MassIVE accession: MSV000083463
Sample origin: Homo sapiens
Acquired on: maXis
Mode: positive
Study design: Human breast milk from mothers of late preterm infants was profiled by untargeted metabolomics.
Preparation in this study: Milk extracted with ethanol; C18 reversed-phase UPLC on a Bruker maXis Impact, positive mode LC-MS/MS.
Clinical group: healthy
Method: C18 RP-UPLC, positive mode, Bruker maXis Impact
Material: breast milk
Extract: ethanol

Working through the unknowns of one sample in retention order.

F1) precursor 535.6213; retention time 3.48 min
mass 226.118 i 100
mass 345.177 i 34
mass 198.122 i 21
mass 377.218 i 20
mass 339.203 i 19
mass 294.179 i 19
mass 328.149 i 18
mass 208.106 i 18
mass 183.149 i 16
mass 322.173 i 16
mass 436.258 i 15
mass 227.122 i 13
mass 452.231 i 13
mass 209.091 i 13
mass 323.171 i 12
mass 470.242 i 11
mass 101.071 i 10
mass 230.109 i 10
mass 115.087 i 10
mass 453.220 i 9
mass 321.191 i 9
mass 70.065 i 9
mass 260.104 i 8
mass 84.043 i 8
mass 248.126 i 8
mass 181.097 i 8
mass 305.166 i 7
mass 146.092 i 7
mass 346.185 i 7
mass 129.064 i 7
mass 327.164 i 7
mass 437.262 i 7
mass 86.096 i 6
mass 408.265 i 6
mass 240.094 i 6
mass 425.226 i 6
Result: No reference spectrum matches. No confident formula. Fragments with one fitting formula: 115.087 C5H11N2O+, 101.071 C4H9N2O+, 86.096 C5H12N+, 70.065 C4H8N+.

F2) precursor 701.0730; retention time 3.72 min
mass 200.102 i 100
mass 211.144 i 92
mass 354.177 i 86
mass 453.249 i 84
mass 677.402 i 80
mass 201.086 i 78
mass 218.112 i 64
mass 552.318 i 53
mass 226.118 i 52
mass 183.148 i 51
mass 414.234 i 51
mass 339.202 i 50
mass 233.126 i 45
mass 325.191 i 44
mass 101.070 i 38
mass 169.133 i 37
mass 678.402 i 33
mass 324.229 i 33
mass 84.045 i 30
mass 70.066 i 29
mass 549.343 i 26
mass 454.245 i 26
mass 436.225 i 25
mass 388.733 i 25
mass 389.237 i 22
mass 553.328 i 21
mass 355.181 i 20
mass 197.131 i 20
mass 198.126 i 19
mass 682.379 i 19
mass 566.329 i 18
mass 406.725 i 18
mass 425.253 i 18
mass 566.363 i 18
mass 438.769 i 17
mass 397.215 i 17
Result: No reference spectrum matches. No confident formula. Fragments with one fitting formula: 101.070 C4H9N2O+, 84.045 C4H6NO+, 70.066 C4H8N+. Commonly read as 84.045 (glutamate or glutamine fragment), 70.066 (proline immonium), though other structures fit.

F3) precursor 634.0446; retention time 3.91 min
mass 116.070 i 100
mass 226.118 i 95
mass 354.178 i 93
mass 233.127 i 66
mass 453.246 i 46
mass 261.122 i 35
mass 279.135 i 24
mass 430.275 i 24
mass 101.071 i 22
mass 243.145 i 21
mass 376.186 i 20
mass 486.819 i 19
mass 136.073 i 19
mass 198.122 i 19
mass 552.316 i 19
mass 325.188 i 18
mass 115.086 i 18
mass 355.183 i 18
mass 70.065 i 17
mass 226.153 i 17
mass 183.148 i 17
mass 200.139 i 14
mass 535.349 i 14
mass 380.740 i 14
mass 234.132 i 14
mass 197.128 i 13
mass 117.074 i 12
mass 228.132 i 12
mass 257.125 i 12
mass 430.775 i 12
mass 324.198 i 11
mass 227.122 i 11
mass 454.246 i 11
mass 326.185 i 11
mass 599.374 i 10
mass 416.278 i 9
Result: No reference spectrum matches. No confident formula. Fragments with one fitting formula: 116.070 C5H10NO2+, 115.086 C5H11N2O+, 101.071 C4H9N2O+, 70.065 C4H8N+. Commonly read as 70.065 (proline immonium), though other structures fit.

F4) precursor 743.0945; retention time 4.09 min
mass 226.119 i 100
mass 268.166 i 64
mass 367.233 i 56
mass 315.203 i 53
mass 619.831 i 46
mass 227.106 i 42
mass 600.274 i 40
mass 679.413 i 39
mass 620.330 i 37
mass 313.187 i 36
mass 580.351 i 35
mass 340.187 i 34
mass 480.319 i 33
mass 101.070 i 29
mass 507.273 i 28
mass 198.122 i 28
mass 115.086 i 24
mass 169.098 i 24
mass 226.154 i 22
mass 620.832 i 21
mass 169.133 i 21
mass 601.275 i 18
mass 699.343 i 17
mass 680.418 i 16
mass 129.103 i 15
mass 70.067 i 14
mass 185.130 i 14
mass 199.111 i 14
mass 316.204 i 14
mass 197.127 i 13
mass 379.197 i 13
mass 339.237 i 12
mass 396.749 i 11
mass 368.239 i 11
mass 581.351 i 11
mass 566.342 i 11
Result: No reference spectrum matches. No confident formula. Fragments with one fitting formula: 115.086 C5H11N2O+, 101.070 C4H9N2O+.

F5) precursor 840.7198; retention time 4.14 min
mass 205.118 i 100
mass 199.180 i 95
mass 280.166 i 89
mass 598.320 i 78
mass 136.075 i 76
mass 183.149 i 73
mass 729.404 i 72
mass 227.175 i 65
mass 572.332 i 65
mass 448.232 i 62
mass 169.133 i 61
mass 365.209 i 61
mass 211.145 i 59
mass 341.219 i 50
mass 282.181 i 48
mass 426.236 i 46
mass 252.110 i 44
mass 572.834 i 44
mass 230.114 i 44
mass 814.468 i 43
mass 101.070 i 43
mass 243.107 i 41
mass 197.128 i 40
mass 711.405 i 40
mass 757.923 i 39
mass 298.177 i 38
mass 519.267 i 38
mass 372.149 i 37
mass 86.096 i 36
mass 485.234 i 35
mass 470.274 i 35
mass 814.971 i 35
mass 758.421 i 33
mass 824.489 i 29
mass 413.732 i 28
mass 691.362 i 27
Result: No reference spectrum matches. No confident formula. Fragments with one fitting formula: 101.070 C4H9N2O+, 86.096 C5H12N+. Commonly read as 86.096 (leucine or isoleucine immonium), though other structures fit.

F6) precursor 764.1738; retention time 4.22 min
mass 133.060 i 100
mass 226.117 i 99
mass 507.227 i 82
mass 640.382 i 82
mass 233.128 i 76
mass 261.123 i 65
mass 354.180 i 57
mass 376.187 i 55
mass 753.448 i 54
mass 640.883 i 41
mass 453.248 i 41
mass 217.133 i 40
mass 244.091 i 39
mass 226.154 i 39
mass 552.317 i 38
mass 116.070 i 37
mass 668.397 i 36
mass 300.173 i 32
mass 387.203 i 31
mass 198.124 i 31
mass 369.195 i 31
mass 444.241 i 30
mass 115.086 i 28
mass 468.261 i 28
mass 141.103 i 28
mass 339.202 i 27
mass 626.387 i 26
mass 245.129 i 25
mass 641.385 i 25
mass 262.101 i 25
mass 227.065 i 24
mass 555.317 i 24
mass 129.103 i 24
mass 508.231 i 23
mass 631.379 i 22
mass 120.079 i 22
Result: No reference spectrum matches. No confident formula. Fragments with one fitting formula: 141.103 C7H13N2O+, 116.070 C5H10NO2+, 115.086 C5H11N2O+.

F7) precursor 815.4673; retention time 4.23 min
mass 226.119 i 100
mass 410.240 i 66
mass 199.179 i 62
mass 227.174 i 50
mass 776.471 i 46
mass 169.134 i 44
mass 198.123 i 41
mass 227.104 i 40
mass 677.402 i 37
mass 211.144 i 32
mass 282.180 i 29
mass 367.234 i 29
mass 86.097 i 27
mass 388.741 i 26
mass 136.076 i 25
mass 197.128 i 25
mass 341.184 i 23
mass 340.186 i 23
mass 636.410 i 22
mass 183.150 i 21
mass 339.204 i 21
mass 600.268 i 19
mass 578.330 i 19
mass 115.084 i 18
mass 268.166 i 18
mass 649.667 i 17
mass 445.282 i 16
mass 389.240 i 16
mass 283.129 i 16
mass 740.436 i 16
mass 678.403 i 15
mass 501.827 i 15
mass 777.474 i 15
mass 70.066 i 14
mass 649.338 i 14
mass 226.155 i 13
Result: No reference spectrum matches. No confident formula. Precursor loses C2H5NO2 to 740.436. Fragments with one fitting formula: 86.097 C5H12N+, 70.066 C4H8N+. Commonly read as 86.097 (leucine or isoleucine immonium), though other structures fit.

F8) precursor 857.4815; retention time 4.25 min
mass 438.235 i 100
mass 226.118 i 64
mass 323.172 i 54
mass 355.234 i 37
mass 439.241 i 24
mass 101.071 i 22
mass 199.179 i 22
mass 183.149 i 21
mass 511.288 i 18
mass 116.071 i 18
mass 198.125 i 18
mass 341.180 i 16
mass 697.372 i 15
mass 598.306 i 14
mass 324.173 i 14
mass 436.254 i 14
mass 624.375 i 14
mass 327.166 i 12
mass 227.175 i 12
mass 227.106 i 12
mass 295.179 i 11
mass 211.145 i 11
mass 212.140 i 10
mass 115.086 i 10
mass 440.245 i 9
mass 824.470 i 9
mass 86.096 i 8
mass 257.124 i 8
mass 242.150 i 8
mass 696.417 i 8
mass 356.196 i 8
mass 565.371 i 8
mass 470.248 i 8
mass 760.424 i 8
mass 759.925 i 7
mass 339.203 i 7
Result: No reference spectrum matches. No confident formula. Fragments with one fitting formula: 116.071 C5H10NO2+, 115.086 C5H11N2O+, 101.071 C4H9N2O+, 86.096 C5H12N+.
